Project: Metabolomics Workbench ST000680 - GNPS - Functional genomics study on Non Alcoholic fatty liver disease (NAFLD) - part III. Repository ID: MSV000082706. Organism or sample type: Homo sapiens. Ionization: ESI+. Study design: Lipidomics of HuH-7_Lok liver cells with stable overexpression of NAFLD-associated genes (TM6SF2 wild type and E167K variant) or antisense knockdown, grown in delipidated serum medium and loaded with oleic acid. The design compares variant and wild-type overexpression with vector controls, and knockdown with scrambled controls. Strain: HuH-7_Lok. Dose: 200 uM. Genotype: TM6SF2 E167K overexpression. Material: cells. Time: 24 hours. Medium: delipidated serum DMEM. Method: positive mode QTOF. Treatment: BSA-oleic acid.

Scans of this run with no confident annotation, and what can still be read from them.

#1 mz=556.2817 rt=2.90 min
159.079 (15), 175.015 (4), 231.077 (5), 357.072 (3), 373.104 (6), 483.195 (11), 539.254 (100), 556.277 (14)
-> Losses from the precursor: NH3 to 539.254. Ranked ion formulas (unconfirmed): C30H39FN3O6+, score 0.35. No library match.

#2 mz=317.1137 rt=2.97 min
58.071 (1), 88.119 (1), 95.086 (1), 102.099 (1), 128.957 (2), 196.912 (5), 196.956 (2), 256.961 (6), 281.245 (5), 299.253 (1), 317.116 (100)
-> Best ion formula, uncertain: C16H22KO4+. This ion alone may not settle the call.

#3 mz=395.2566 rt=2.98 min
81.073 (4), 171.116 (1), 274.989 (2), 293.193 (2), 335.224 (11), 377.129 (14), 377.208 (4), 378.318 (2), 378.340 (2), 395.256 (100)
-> Best ion formula, uncertain: C21H40KO4+. This ion alone may not settle the call.

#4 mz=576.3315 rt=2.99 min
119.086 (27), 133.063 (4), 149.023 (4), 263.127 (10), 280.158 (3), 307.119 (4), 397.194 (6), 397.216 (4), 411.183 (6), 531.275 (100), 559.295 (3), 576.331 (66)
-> Losses from the precursor: C2H7N to 531.275. By mass alone: 119.086 C9H11+. Formula: undetermined. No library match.

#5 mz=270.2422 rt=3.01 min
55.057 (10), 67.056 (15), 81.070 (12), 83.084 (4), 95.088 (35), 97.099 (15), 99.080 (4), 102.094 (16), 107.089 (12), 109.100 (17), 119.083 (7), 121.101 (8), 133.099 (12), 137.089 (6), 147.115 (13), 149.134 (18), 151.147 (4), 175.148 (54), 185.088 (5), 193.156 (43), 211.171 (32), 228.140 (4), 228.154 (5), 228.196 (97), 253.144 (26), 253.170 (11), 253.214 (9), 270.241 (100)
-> Composition C16H32NO2+; not identified further. A better scan would help confirm this.

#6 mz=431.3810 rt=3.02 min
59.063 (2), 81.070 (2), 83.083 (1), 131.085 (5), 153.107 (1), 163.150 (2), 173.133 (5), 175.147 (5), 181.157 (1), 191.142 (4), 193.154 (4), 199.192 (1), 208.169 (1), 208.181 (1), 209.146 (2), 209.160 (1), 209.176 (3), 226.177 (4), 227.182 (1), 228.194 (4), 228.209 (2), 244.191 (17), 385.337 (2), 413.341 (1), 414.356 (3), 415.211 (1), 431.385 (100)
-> Losses from the precursor: NH3 to 414.356. By mass alone: 173.133 C13H17+, 131.085 C10H11+, 81.070 C6H9+. Ranked ion formulas (unconfirmed): C24H51N2O4+, score 0.36. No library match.

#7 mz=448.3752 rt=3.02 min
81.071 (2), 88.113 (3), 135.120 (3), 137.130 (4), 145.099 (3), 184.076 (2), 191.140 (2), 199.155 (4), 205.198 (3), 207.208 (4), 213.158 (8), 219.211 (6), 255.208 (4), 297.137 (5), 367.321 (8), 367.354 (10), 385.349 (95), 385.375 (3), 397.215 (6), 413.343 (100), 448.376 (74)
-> Composition C28H50NO3+; not identified further. A better scan would help confirm this.

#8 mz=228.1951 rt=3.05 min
55.058 (7), 67.056 (14), 69.072 (2), 79.055 (3, C6H7+), 81.071 (9, C6H9+), 83.086 (5, C6H11+), 85.070 (2), 91.051 (3), 93.068 (3), 95.085 (17, C7H11+), 97.065 (2, C6H9O+), 97.102 (5, C7H13+), 100.086 (2), 109.102 (9, C8H13+), 119.085 (7, C9H11+), 121.102 (3, C9H13+), 123.117 (5, C9H15+), 127.085 (2), 133.101 (8, C10H13+), 135.118 (5, C10H15+), 137.097 (4), 147.117 (3, C11H15+), 149.056 (3), 151.149 (6, C11H19+), 175.146 (35), 193.160 (24), 211.168 (25, C13H23O2+), 228.195 (100, precursor)
-> Composition C13H26NO2+; not identified further. Class: Fatty Acyls. (p = 1.00)
